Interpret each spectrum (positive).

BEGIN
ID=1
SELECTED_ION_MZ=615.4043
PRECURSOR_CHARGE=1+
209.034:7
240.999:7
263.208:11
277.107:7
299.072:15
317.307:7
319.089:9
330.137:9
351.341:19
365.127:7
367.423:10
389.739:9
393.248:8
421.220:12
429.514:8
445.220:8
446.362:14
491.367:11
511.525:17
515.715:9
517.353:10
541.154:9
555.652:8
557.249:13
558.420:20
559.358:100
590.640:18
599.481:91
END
Tentative composition C40H55O5+. Another ion of the same compound would help confirm this. Much of the strong signal is not assigned to this ion. Observed at 99.5 min. Collision energy 35.

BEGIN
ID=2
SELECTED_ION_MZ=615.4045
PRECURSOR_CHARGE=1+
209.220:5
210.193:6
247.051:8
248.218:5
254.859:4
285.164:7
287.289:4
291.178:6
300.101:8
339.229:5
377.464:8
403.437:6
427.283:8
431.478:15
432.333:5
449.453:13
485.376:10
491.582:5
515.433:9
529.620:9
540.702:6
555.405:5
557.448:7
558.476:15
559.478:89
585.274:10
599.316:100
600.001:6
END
Tentative composition C40H55O5+. Another ion of the same compound would help confirm this. Much of the strong signal is not assigned to this ion. Observed at 99.5 min. Collision energy 35.

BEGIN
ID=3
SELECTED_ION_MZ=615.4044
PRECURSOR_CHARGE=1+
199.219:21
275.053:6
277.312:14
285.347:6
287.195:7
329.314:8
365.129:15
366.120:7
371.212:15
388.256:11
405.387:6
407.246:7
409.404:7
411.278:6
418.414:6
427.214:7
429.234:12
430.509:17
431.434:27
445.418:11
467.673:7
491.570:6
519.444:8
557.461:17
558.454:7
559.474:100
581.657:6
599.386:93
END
Tentative composition C40H55O5+. Another ion of the same compound would help confirm this. Much of the strong signal is not assigned to this ion. Observed at 99.6 min. Collision energy 35.

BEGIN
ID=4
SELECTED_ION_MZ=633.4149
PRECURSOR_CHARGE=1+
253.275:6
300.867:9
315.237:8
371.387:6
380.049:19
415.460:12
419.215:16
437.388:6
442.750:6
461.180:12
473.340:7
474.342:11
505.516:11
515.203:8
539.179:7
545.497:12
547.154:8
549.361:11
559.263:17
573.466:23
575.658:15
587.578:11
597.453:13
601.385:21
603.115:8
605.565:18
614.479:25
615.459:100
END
Tentative composition C40H57O6+. This scan alone may not settle the call. Much of the strong signal is not assigned to this ion. Observed at 99.7 min. Collision energy 35.

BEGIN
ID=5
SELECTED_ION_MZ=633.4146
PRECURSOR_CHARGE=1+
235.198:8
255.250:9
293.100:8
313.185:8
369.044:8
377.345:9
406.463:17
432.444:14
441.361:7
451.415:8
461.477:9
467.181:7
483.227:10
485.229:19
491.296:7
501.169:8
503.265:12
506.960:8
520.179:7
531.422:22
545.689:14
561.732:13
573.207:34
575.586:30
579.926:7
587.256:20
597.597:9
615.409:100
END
Tentative composition C40H57O6+. This scan alone may not settle the call. Much of the strong signal is not assigned to this ion. Observed at 99.7 min. Collision energy 35.

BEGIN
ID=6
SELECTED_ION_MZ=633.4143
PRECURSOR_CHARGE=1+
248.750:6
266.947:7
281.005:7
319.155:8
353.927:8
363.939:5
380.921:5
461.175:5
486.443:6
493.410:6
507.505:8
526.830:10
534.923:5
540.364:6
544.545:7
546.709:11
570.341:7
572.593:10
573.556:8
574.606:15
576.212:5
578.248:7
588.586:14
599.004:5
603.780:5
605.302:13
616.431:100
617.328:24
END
Tentative composition C40H57O6+. This scan alone may not settle the call. Much of the strong signal is not assigned to this ion. Observed at 99.8 min. Collision energy 35.

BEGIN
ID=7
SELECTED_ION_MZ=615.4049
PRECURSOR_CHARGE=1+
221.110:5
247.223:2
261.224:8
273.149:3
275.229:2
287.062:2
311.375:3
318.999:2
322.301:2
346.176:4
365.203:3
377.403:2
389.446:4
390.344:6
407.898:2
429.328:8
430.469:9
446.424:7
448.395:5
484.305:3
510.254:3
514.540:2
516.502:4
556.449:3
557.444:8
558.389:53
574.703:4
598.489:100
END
Tentative composition C40H55O5+. Another ion of the same compound would help confirm this. Much of the strong signal is not assigned to this ion. Observed at 99.8 min. Collision energy 35.

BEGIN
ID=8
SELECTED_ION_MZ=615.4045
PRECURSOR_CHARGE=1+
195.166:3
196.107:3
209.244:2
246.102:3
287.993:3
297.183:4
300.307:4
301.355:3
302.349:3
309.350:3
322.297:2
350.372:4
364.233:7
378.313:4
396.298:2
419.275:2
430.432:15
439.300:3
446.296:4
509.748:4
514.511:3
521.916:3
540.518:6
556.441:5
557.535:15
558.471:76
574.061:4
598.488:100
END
Tentative composition C40H55O5+. Another ion of the same compound would help confirm this. Much of the strong signal is not assigned to this ion. Observed at 99.8 min. Collision energy 35.

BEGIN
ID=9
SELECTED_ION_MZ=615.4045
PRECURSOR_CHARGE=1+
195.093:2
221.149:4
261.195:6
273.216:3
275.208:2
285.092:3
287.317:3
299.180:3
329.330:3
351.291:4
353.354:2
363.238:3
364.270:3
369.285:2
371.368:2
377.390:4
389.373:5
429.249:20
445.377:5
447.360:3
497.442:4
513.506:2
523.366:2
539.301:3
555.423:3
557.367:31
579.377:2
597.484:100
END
Tentative composition C40H55O5+. Another ion of the same compound would help confirm this. Much of the strong signal is not assigned to this ion. Observed at 99.9 min. Collision energy 35.

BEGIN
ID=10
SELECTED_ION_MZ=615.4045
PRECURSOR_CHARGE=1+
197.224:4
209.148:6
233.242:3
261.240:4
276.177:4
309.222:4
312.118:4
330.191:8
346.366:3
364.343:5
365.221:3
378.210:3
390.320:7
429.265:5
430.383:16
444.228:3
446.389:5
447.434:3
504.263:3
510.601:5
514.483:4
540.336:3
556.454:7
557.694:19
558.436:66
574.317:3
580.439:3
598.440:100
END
Tentative composition C40H55O5+. Another ion of the same compound would help confirm this. Much of the strong signal is not assigned to this ion. Observed at 99.9 min. Collision energy 35.

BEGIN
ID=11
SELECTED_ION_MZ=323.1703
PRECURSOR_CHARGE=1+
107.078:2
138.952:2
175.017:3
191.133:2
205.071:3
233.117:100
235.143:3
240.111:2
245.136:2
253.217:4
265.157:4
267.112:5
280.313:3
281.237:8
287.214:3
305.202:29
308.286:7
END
Formula candidates: C14H27O8+ 0.18. Observed at 100.2 min. Collision energy 35.

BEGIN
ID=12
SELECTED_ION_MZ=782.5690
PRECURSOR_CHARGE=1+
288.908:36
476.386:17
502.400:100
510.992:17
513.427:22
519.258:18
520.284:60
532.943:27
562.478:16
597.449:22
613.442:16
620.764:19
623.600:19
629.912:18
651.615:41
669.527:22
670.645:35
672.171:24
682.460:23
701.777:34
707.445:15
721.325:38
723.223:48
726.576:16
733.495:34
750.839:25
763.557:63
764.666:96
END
Tentatively the lipid PC 36:4 (C44H80NO8P, [M+H]+). Much of the strong signal is not assigned to this ion. Observed at 100.3 min. Collision energy 35.

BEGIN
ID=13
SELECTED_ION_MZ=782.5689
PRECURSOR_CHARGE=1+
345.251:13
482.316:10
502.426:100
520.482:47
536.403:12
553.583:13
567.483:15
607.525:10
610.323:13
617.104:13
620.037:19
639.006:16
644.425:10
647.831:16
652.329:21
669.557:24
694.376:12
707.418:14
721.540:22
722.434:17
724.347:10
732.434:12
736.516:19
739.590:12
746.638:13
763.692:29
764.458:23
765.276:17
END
Tentative composition C44H81NO8P+. Observed at 100.3 min. Collision energy 35.

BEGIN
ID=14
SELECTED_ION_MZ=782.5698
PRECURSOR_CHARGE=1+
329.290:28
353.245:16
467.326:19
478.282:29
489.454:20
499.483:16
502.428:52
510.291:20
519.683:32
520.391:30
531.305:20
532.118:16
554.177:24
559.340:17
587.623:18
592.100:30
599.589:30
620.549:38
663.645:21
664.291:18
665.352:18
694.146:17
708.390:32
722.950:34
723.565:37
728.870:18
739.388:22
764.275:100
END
Tentative composition C44H81NO8P+. Much of the strong signal is not assigned to this ion. Observed at 101.0 min. Collision energy 35.

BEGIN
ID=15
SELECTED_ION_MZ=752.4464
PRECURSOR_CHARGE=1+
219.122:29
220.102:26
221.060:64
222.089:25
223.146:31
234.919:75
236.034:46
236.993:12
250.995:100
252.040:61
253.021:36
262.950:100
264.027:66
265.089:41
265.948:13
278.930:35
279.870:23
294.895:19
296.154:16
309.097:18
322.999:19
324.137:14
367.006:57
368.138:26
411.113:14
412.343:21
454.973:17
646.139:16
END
Formula candidates: C33H72NO13P2+ 0.41. Observed at 101.5 min. Collision energy 35.

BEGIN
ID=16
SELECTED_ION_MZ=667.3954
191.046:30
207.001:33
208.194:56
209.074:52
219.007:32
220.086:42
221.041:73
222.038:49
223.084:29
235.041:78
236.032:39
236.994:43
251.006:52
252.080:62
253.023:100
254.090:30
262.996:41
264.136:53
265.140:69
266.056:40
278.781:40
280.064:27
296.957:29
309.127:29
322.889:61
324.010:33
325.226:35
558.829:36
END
Formula candidates: C30H61N4O8P2+ 0.10. Observed at 102.0 min. Collision energy 35.

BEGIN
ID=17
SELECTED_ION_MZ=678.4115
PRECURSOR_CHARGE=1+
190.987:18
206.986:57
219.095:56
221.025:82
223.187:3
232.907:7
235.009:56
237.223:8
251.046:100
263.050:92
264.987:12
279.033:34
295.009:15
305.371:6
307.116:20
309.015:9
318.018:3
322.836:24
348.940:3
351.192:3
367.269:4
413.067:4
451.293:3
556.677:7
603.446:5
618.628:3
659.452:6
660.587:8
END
No annotation. Observed at 102.1 min. Collision energy 35.

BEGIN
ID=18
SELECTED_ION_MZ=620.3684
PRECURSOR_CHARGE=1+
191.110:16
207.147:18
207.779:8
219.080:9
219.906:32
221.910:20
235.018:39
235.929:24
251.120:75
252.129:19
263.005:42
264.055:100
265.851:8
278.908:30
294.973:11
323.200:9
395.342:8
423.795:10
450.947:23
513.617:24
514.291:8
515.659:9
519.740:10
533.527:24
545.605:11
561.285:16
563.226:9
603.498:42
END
Formula candidates: C27H60NO10P2+ 0.21. Observed at 102.2 min. Collision energy 35.

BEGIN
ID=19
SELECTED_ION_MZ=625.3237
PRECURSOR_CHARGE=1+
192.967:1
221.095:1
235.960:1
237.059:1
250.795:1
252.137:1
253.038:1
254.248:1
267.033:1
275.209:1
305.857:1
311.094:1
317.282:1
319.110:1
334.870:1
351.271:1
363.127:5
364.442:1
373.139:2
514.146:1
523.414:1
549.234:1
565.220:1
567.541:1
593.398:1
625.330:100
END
No confident match or formula. Observed at 102.3 min. Collision energy 35.

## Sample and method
Listed for the study as a whole: Petroselinum crispum, blank sample
Mass spectrometer: LTQ-FT (Thermo Fisher Scientific)
Sample: cultivar: Paramount; tissue: shoot; treatment: greenhouse grown; organism: Petroselinum crispum
Project: LC-MS analysis of parsley
Accession: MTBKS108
